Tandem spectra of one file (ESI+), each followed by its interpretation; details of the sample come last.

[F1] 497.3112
**Big peaks, > 50 %** 109.1013 [C8H13+]
**Mid-size peaks, 10–50 %** 93.0700 [C7H9+] / 95.0493 [C6H7O+] / 107.0857 [C8H11+] / 81.0702 [C6H9+] / 236.1497 / 155.0706 [C8H11O3+] / 151.1120 [C10H15O+] / 109.0649 [C7H9O+] / 462.2573 / 145.1012 / 121.1013 / 135.0806 [C9H11O+] / 193.1587 [C13H21O+] / 83.0493 [C5H7O+] / 95.0856 [C7H11+] / 123.1169 [C9H15+] / 133.1014
**Small peaks, ≤ 10 %** 159.1170 [C12H15+] / 153.0911 [C9H13O2+] / 237.1522 / 131.0856 / 105.0700 [C8H9+] / 147.1170 [C11H15+] / 127.0755 [C7H11O2+] / 119.0857 [C9H11+] / 100.1122 / 205.1224 [C13H17O2+]
Ion C27H45O8+, likely [M+H]+ of C27H44O8; structure open. Estimated probability 0.83. Retention 9.5 min.

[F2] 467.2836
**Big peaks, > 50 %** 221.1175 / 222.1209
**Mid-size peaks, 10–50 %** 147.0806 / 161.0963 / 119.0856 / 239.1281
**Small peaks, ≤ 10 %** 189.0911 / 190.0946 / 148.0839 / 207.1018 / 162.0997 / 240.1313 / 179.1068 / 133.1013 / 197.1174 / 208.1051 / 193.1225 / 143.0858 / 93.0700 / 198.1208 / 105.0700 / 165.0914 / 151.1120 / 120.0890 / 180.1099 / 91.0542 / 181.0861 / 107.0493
Best ion formula, uncertain: C25H40NO7+. What was isolated is the M+1 isotope of that ion. Estimated probability 0.70. Retention 9.5 min.

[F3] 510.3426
**Big peaks, > 50 %** 104.1070 [C5H14NO+] / 510.3429 [C28H48NO7+ precursor]
**Mid-size peaks, 10–50 %** 132.1020 [C6H14NO2+]
**Small peaks, ≤ 10 %** 86.0966
[M+H]+ of C28H47NO7; probably LDGCC 18:4, CCC=CCC=CCC=CCC=CCCCCC(=O)OCC(O)COC(OCC[N+](C)(C)C)C(=O)[O-] or a near isomer. Estimated probability 0.78. Retention 9.4 min.
Chance of each structure for C28H47NO7 [M+H]+: LDGCC 18:4, CCC=CCC=CCC=CCC=CCCCCC(=O)OCC(O)COC(OCC[N+](C)(C)C)C(=O)[O-] 78% | none of these 22%

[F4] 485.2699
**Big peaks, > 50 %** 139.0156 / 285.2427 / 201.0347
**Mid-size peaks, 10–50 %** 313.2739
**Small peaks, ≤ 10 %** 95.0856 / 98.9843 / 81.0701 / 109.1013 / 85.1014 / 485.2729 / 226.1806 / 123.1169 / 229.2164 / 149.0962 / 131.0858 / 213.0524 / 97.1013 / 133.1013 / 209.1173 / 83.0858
Small ions: 109.1013 C8H13+, 95.0856 C7H11+, 81.0701 C6H9+. Retention 9.4 min.

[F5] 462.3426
**Big peaks, > 50 %** 462.3428 [C24H48NO7+ precursor] / 104.1071 [C5H14NO+]
**Mid-size peaks, 10–50 %** 132.1021 [C6H14NO2+]
**Small peaks, ≤ 10 %** 133.1013 / 178.1075 [C7H16NO4+] / 131.0858 / 81.0702 [C6H9+] / 95.0857 [C7H11+] / 151.1120 [C10H15O+] / 105.0700 [C8H9+] / 145.1012 / 147.1167 [C11H15+] / 107.0856 [C8H11+] / 149.0964 / 121.1012 / 93.0701 [C7H9+] / 119.0857 [C9H11+] / 191.1073 [C12H15O2+] / 175.1116 [C12H15O+] / 135.0807 [C9H11O+] / 95.0492 [C6H7O+] / 123.0805 [C8H11O+] / 209.1170 [C12H17O3+] / 139.0754 [C8H11O2+] / 109.1012 [C8H13+] / 157.1009 [C12H13+] / 86.0966 [C5H12N+] / 121.0648
[M+H]+ of C24H47NO7; a weak lead is LDGCC 14:0, CCCCCCCCCCCCCC(=O)OCC(O)COC(OCC[N+](C)(C)C)C(=O)[O-] or something close to it. Estimated probability 0.63. Retention 9.4 min.
Chance of each structure for C24H47NO7 [M+H]+: LDGCC 14:0, CCCCCCCCCCCCCC(=O)OCC(O)COC(OCC[N+](C)(C)C)C(=O)[O-] 43% | none of these 57%

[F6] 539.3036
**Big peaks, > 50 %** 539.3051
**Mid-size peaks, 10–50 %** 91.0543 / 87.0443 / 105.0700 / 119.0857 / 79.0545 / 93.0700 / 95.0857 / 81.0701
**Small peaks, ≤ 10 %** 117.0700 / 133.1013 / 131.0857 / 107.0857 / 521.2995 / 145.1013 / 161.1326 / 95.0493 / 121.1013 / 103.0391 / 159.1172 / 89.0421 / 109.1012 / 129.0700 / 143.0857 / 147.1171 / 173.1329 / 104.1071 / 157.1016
Small ions: 173.1329 C13H17+, 161.1326 C12H17+, 159.1172 C12H15+, 157.1016 C12H13+, 147.1171 C11H15+, 143.0857 C11H11+, 129.0700 C10H9+, 119.0857 C9H11+, 117.0700 C9H9+, 109.1012 C8H13+, 107.0857 C8H11+, 105.0700 C8H9+, 104.1071 C5H14NO+, 103.0391 C4H7O3+, 95.0857 C7H11+, 95.0493 C6H7O+, 93.0700 C7H9+, 91.0543 C7H7+, 87.0443 C4H7O2+, 81.0701 C6H9+, 79.0545 C6H7+. Often a marker: 91.0543 (benzyl or tropylium); isomers are possible. Retention 9.5 min.

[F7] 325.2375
**Big peaks, > 50 %** 215.1797 [C16H23+ loss of C3H10O4] / 135.1169 [C10H15+ loss of C9H18O4] / 233.1903 [C16H25O+ loss of C3H8O3] / 93.0700 [C7H9+] / 149.1327 [C11H17+ loss of C8H16O4] / 121.1013
**Mid-size peaks, 10–50 %** 81.0701 [C6H9+] / 107.0856 [C8H11+] / 95.0856 [C7H11+] / 79.0545 [C6H7+] / 159.1170 [C12H15+ loss of C7H18O4] / 173.1327 [C13H17+ loss of C6H16O4] / 131.0856 / 147.1169 [C11H15+ loss of C8H18O4] / 133.1013 / 205.1953 [C15H25+ loss of C4H8O4] / 145.1013 / 109.1013 [C8H13+] / 123.1169 [C9H15+] / 91.0543 [C7H7+] / 85.0650 [C5H9O+] / 119.0857 [C9H11+] / 105.0700 [C8H9+] / 325.2402 [C19H33O4+ precursor] / 99.0805 [C6H11O+] / 117.0699 [C9H9+] / 125.0599 [C7H9O2+] / 137.1326 [C10H17+ loss of C9H16O4]
Likely the lipid MG 16:3 (C19H32O4, [M+H]+). Estimated probability 0.88. Retention 9.5 min.

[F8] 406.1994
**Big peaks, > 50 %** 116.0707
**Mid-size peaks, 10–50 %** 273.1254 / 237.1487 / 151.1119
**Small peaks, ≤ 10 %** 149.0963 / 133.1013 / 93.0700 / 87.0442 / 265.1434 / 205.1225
Formula candidates: C18H33NO7P+ (100% of fragment height). Small ions: 151.1119 C10H15O+, 116.0707 C5H10NO2+. Retention 9.5 min.

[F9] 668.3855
**Big peaks, > 50 %** 235.2060 [C16H27O+] / 217.1954 [C16H25+]
**Mid-size peaks, 10–50 %** 309.2424 [C19H33O3+] / 95.0857 [C7H11+] / 81.0702 [C6H9+] / 109.1014 [C8H13+] / 133.1014 / 135.1169 [C10H15+] / 121.1014 / 85.0286 [C4H5O2+] / 161.1327 [C12H17+] / 119.0857 [C9H11+] / 147.1169 [C11H15+] / 145.0499 [C6H9O4+] / 123.1171 [C9H15+] / 151.1121 [C10H15O+] / 149.0961 / 107.0853 [C8H11+] / 91.0391 [C3H7O3+] / 151.1482 [C11H19+] / 97.0286 [C5H5O2+] / 127.0392 [C6H7O3+] / 131.0856 / 93.0702 [C7H9+] / 137.1331 [C10H17+] / 95.0493 [C6H7O+] / 163.0600 [C6H11O5+] / 193.1224 [C12H17O2+]
Best ion formula, uncertain: C31H58NO14+. Retention 9.3 min.

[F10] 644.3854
**Big peaks, > 50 %** 285.2426 [C17H33O3+]
**Mid-size peaks, 10–50 %** 303.2531 [C17H35O4+] / 211.2057 [C14H27O+] / 95.0856 [C7H11+] / 85.0285 [C4H5O2+]
**Small peaks, ≤ 10 %** 91.0390 [C3H7O3+] / 145.0496 [C6H9O4+] / 109.1012 [C8H13+] / 97.0285 [C5H5O2+] / 81.0701 [C6H9+] / 127.0390 [C6H7O3+] / 163.0602 [C6H11O5+] / 229.2164 [C14H29O2+] / 123.1169 [C9H15+] / 85.1013 [C6H13+] / 97.1012 [C7H13+] / 111.1169 [C8H15+] / 137.1326 / 83.0857
Best ion formula, uncertain: C29H58NO14+. Retention 9.4 min.

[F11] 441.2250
**Big peaks, > 50 %** 231.0996 [C12H16NaO3+] / 233.1152 [C12H18NaO3+] / 441.2251 [C24H34NaO6+ precursor]
**Mid-size peaks, 10–50 %** 131.0857
**Small peaks, ≤ 10 %** 149.0963 / 209.1172 [C12H17O3+] / 145.1013 / 191.1070 [C12H15O2+] / 107.0856 [C8H11+] / 133.1013 / 121.0650 / 93.0700 / 105.0700 / 95.0856 / 121.1014 / 163.1120 / 109.1014 / 81.0702 / 119.0858 / 147.1166 / 135.0806 / 173.0966 / 109.0650 / 79.0546 / 159.1167 / 123.0809 / 151.1119 / 175.1119
Ion C24H34NaO6+, likely [M+Na]+ of C24H34O6; structure open. Estimated probability 0.77. Retention 9.4 min.

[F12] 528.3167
**Big peaks, > 50 %** 215.1797 [C16H23+] / 131.0857
**Mid-size peaks, 10–50 %** 133.1013 / 145.1014 / 173.1326 [C13H17+] / 239.1797 [C18H23+] / 119.0857 [C9H11+] / 105.0700 [C8H9+] / 257.1904 [C18H25O+] / 159.1171 [C12H15+] / 93.0700 [C7H9+] / 229.1953 [C17H25+] / 91.0543 [C7H7+] / 121.1013 / 95.0857 [C7H11+] / 81.0701 [C6H9+] / 147.1170 [C11H15+] / 213.1639 [C16H21+] / 107.0857 [C8H11+] / 169.1013 [C13H13+] / 135.1170 [C10H15+] / 183.1170 [C14H15+] / 161.1327 [C12H17+] / 109.1013 [C8H13+] / 117.0700 [C9H9+] / 175.1482 [C13H19+] / 197.1327 [C15H17+] / 79.0545 [C6H7+]
Best ion formula, uncertain: C27H46NO9+. Estimated probability 0.60. Retention 9.5 min.

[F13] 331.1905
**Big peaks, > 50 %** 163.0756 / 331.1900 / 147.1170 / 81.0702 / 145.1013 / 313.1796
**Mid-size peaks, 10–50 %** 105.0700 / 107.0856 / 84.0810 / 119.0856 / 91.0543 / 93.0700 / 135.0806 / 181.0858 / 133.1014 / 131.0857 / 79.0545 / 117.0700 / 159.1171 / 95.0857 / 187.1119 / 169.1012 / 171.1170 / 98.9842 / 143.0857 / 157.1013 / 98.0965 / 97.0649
Precursor loses H2O to 313.1796. Small ions: 171.1170 C13H15+, 169.1012 C13H13+, 159.1171 C12H15+, 157.1013 C12H13+, 147.1170 C11H15+, 143.0857 C11H11+, 135.0806 C9H11O+, 119.0856 C9H11+, 117.0700 C9H9+, 107.0856 C8H11+, 105.0700 C8H9+, 98.0965 C6H12N+, 97.0649 C6H9O+, 95.0857 C7H11+, 93.0700 C7H9+, 91.0543 C7H7+, 84.0810 C5H10N+, 81.0702 C6H9+, 79.0545 C6H7+. Often a marker: 91.0543 (benzyl or tropylium), 84.0810 (lysine or pipecolate immonium); isomers are possible. Retention 9.3 min.

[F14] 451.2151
**Big peaks, > 50 %** 268.2638
**Mid-size peaks, 10–50 %** 123.0264 [C7H7S+] / 241.0895 [C12H17O3S+] / 183.0476 [C9H11O2S+] / 131.0857 / 209.1172 [C12H17O3+] / 223.0789 [C12H15O2S+]
**Small peaks, ≤ 10 %** 149.0963 / 143.0705 [C7H11O3+] / 207.1014 [C12H15O3+] / 145.1012 / 133.1012 / 191.1066 [C12H15O2+] / 107.0856 [C8H11+] / 93.0700 [C7H9+] / 163.1118 [C11H15O+] / 151.1119 [C10H15O+] / 95.0857 [C7H11+] / 105.0700 [C8H9+] / 119.0857 [C9H11+] / 121.1014 / 147.0807 / 121.0649 / 81.0702 / 109.1012 / 189.0915 / 116.0707 / 163.0579
Best ion formula, uncertain: C24H35O6S+. Estimated probability 0.56. Retention 9.4 min.

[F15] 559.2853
**Big peaks, > 50 %** 139.0156 [C3H8O4P+]
**Mid-size peaks, 10–50 %** 201.0347 / 359.2588 [C23H35O3+] / 93.0701 [C7H9+]
**Small peaks, ≤ 10 %** 91.0544 [C7H7+] / 131.0858 / 79.0545 [C6H7+] / 105.0699 [C8H9+] / 119.0857 [C9H11+] / 95.0856 [C7H11+] / 81.0702 [C6H9+] / 133.1012 / 107.0859 [C8H11+] / 145.1012 / 117.0700 [C9H9+] / 98.9842 [H4O4P+] / 129.0548 [C6H9O3+] / 147.1171 [C11H15+] / 121.1015 / 159.1166 [C12H15+] / 97.0650 [C6H9O+] / 151.1118 / 149.0965 / 157.1013 / 109.0645 / 143.0858 / 95.0492 / 213.0526
Best ion formula, uncertain: C28H48O7PS+. Estimated probability 0.85. Retention 9.5 min.

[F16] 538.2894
**Big peaks, > 50 %** 104.1071 [C5H14NO+] / 479.2180 [C23H37NaO7P+ loss of C3H9N]
**Mid-size peaks, 10–50 %** 133.1013 / 131.0856 / 86.0966 [C5H12N+] / 146.9820 [C2H5NaO4P+] / 93.0700 [C7H9+] / 151.1121 [C10H15O+] / 145.1017 / 538.2929 [C26H46NNaO7P+ precursor] / 147.1167 [C11H15+] / 107.0858 [C8H11+] / 99.0440 [C5H7O2+] / 119.0855 [C9H11+] / 121.1013 / 175.1126 [C12H15O+] / 81.0702 [C6H9+] / 105.0700 [C8H9+] / 95.0858 [C7H11+] / 109.0653 [C7H9O+] / 109.1013 [C8H13+]
**Small peaks, ≤ 10 %** 79.0544 [C6H7+] / 193.1225 [C12H17O2+] / 211.1322 [C12H19O3+] / 95.0491 [C6H7O+] / 149.0961 / 223.1315 [C11H20NaO3+] / 135.0808 [C9H11O+]
Ion C26H46NNaO7P+, likely [M+Na]+ of C26H46NO7P; structure open. This scan alone may not settle the call. Estimated probability 0.82. Retention 9.4 min.

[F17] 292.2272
**Big peaks, > 50 %** 151.1120 [C10H15O+ loss of C8H15NO] / 292.2276 [C18H30NO2+ precursor]
**Mid-size peaks, 10–50 %** 167.1433 [C11H19O+ loss of C7H11NO] / 149.1327 [C11H17+ loss of C7H13NO2] / 133.1014 / 93.0701 [C7H9+ loss of C11H21NO2] / 274.2174 [C18H28NO+ loss of H2O] / 100.1122 [C6H14N+ loss of C12H16O2] / 274.1884 / 83.0858 [C6H11+] / 142.1228 [C8H16NO+ loss of C10H14O]
**Small peaks, ≤ 10 %** 147.1170 [C11H15+ loss of C7H15NO2] / 107.0857 [C8H11+ loss of C10H19NO2] / 260.1278 / 192.1382 [C12H18NO+ loss of C6H12O] / 81.0702 [C6H9+] / 109.0648 [C7H9O+ loss of C11H21NO] / 105.0702 / 121.1013 / 246.1866 / 91.0544 / 215.1068 / 193.1223 / 232.1347 / 175.1119 / 111.0804 / 275.1649 / 109.1014
[M+H]+ of C18H29NO2; a weak lead is N-cyclohexyl-2-(3-hydroxy-1-adamantyl)acetamide, O=C(CC12CC3CC(CC(O)(C3)C1)C2)NC1CCCCC1 or something close to it. Estimated probability 0.50. Retention 9.3 min.
Chance of each structure for C18H29NO2 [M+H]+: N-cyclohexyl-2-(3-hydroxy-1-adamantyl)acetamide, O=C(CC12CC3CC(CC(O)(C3)C1)C2)NC1CCCCC1 16% | none of these 84%

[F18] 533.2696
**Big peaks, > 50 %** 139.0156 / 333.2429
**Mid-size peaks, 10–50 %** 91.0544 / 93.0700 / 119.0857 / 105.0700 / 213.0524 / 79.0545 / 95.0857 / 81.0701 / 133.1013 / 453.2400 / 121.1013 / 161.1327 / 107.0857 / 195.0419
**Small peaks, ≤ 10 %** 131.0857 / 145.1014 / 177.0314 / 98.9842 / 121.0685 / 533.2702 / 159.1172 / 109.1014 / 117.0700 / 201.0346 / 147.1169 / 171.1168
Formula candidates: C26H46O7PS+ (100% of fragment height). Small ions: 171.1168 C13H15+, 161.1327 C12H17+, 159.1172 C12H15+, 147.1169 C11H15+, 119.0857 C9H11+, 117.0700 C9H9+, 109.1014 C8H13+, 107.0857 C8H11+, 105.0700 C8H9+, 95.0857 C7H11+, 93.0700 C7H9+, 91.0544 C7H7+, 81.0701 C6H9+, 79.0545 C6H7+. Often a marker: 91.0544 (benzyl or tropylium); isomers are possible. Retention 9.3 min.

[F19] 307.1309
**Big peaks, > 50 %** 193.1225 [C12H17O2+ loss of C2H7ClO3] / 275.1281 / 179.0705 / 215.1070
**Mid-size peaks, 10–50 %** 133.1013 / 233.0812 / 181.0860 / 119.0856 [C9H11+ loss of C5H13ClO5] / 179.1065 [C11H15O2+ loss of C3H9ClO3] / 239.1277 [C13H19O4+ loss of CH5ClO] / 137.0962 [C9H13O+ loss of C5H11ClO4] / 207.1018 [C12H15O3+ loss of C2H9ClO2] / 161.0963 [C11H13O+ loss of C3H11ClO4] / 187.1118 [C13H15O+ loss of CH9ClO4] / 95.0493 [C6H7O+] / 153.0912 [C9H13O2+ loss of C5H11ClO3] / 257.1175 / 91.0543 [C7H7+] / 135.0805 [C9H11O+ loss of C5H13ClO4] / 105.0700 [C8H9+] / 109.1013 [C8H13+ loss of C6H11ClO5] / 229.1220 / 107.0856 [C8H11+] / 165.0913 [C10H13O2+ loss of C4H11ClO3] / 125.0962 [C8H13O+ loss of C6H11ClO4] / 173.0962 [C12H13O+ loss of C2H11ClO4] / 93.0700 [C7H9+] / 81.0338 [C5H5O+]
Best ion formula, uncertain: C14H24ClO5+. Another ion of the same compound would help confirm this. Estimated probability 0.89. Retention 9.3 min.

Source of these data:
Source given for the study: Ocean Environmental Samples
Acquired on: Q Exactive
Study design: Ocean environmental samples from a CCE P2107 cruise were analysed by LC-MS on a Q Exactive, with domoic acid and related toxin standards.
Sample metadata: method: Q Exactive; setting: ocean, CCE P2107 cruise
Project: 220420 CCEP2107JA EnvMetabOrbi
Repository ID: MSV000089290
